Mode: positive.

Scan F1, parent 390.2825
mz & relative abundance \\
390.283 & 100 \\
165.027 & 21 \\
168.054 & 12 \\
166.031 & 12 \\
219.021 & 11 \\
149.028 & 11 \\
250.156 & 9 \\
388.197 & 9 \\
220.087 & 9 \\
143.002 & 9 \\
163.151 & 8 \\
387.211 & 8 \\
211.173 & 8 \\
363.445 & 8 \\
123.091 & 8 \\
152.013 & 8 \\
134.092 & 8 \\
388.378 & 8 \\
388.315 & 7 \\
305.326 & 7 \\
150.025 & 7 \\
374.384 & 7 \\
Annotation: Unassigned. RT 10.5 min.

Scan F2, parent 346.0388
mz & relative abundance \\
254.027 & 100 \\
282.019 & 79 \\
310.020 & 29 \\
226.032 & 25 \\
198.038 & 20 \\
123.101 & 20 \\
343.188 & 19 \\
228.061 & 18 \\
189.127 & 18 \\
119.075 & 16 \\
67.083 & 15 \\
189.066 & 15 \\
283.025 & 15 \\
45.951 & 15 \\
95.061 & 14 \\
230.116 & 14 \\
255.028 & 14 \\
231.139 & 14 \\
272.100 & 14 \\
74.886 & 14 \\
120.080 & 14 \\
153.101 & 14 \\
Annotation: Losses from the precursor: 2 H2O to 310.020. Small ions: 95.061 C5H7N2+. RT 3.9 min.

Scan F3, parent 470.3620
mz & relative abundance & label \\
120.081 & 100 & C8H10N+ \\
91.060 & 27 &  \\
167.087 & 23 & C13H11+ \\
166.086 & 23 & C9H12NO2+ \\
313.268 & 22 &  \\
149.101 & 19 &  \\
65.079 & 18 &  \\
142.090 & 16 &  \\
109.102 & 15 & C8H13+ \\
103.051 & 14 &  \\
111.079 & 14 & C7H11O+ \\
305.089 & 13 &  \\
107.085 & 13 & C8H11+ \\
123.132 & 13 &  \\
202.123 & 13 & C13H16NO+ \\
121.084 & 13 &  \\
140.071 & 13 & C7H10NO2+ \\
257.203 & 12 &  \\
283.259 & 11 &  \\
447.086 & 11 &  \\
332.247 & 11 &  \\
173.046 & 10 &  \\
Annotation: Best ion formula, uncertain: C30H48NO3+. RT 9.5 min.

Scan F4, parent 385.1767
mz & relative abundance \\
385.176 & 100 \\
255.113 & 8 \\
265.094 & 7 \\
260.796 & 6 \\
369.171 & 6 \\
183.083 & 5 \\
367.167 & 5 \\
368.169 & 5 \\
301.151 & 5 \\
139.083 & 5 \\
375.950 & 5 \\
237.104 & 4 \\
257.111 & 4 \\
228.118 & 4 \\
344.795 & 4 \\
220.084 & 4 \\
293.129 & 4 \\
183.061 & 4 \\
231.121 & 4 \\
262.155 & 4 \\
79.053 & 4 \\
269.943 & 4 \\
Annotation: Best ion formula, uncertain: C21H25N2O5+. RT 4.3 min.

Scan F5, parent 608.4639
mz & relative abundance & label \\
184.074 & 100 &  \\
608.459 & 15 & precursor \\
185.078 & 14 &  \\
354.306 & 13 &  \\
105.111 & 12 &  \\
377.266 & 12 &  \\
319.278 & 11 &  \\
493.279 & 10 &  \\
453.311 & 10 &  \\
86.106 & 10 &  \\
104.111 & 10 &  \\
227.131 & 10 &  \\
151.091 & 9 &  \\
177.144 & 9 &  \\
87.044 & 9 & C4H7O2+ \\
103.039 & 9 & C4H7O3+ \\
554.335 & 9 &  \\
117.109 & 9 &  \\
321.217 & 9 & C16H34O4P+ \\
281.146 & 8 &  \\
311.263 & 8 &  \\
335.116 & 8 &  \\
Annotation: C32H67NO7P+; most likely C32H66NO7P as [M+H]+. No structure assigned. Likely class: Glycerophospholipids. RT 8.1 min.

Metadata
Source given for the study: Homo sapiens
MS platform: maXis
Preparation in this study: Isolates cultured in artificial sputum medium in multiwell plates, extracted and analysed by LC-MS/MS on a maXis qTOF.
Medium: artificial sputum medium
Material: culture
Dataset: CF Strains ASM Media
Keywords: Cystic Fibrosis, isolates, pathogen
